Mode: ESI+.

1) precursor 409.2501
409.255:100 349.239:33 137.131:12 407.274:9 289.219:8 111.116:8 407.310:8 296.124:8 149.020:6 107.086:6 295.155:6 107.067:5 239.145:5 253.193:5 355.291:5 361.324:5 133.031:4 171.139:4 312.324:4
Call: Low-mass fragments fit 111.116 C8H15+, 107.086 C8H11+. Eluted at 406 s.

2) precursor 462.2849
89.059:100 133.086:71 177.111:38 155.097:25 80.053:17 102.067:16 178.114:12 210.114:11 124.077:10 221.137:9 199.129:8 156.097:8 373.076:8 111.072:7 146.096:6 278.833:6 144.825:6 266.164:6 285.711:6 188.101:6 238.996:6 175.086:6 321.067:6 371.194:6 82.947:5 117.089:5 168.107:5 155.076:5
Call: Ion formula probably C26H40NO6+. This scan alone may not settle the call. (p = 0.87). Eluted at 222 s.
Peak assignments: 146.096 C10H12N+

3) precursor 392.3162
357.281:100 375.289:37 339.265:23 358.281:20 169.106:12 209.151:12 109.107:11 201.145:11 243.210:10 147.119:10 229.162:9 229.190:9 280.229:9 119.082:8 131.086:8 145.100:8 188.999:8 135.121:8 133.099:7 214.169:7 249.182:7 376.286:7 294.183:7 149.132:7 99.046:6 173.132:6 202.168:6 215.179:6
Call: Composition C24H42NO3+; not identified further. Eluted at 382 s.

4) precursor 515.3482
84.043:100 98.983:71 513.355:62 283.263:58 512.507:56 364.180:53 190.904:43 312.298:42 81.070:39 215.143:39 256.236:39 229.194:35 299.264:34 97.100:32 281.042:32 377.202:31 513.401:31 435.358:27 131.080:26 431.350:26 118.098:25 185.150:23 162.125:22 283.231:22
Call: Low-mass fragments fit 131.080 C5H11N2O2+, 97.100 C7H13+, 84.043 C4H6NO+, 81.070 C6H9+. Often a marker: 84.043 (glutamate or glutamine fragment); isomers are possible. Eluted at 540 s.

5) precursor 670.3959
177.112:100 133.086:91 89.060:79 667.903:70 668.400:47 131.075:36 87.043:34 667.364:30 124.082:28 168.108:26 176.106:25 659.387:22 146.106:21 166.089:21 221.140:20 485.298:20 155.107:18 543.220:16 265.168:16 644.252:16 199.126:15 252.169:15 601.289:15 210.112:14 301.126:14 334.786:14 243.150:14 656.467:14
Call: Ion formula probably C31H60NO14+. This scan alone may not settle the call. Eluted at 220 s.

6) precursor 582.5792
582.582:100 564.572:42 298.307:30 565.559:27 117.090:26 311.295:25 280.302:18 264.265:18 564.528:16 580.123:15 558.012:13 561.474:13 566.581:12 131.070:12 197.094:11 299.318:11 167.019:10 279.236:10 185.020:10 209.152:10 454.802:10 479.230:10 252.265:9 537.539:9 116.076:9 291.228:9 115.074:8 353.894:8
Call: Composition C37H76NO3+; not identified further. This scan alone may not settle the call. Eluted at 526 s.

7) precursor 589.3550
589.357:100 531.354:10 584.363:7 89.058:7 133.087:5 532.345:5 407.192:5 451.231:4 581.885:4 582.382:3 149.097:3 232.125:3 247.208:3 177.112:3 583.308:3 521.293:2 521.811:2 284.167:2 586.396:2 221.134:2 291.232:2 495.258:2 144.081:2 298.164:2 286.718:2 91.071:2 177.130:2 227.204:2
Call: Composition C28H54NaO11+; not identified further. Another ion of the same compound would help confirm this. Eluted at 374 s.

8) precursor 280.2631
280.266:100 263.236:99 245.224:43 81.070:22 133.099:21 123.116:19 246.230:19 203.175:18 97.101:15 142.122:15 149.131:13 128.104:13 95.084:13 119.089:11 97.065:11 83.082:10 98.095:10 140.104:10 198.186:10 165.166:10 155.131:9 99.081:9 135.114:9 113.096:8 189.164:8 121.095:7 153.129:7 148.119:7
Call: Formula candidates: C18H34NO+, score 0.89. Top candidate: [M+H]+ of C18H33NO. If C18H34NO+: main product ions: 263.236 C18H31O+, 245.224 C18H29+, 149.131 C11H17+, 142.122 C8H16NO+, 123.116 C9H15+, 113.096 C7H13O+, 97.101 C7H13+, 97.065 C6H9O+, 81.070 C6H9+. Losses from the precursor: NH3 to 263.236, H2O + NH3 to 245.224. Eluted at 404 s.

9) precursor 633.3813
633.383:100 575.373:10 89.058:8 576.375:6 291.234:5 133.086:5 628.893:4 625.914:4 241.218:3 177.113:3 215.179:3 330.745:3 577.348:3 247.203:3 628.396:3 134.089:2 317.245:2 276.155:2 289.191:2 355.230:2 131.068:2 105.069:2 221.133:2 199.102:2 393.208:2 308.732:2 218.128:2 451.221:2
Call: Composition C30H58NaO12+; not identified further. Another ion of the same compound would help confirm this. Eluted at 374 s.

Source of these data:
Species: Homo sapiens
Acquired on: maXis impact HD
Extract: 90% ethanol-water
Method: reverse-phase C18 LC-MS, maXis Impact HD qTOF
Material: stool (fecal swab)
Title: American Gut Phase 1 - Metabolomics
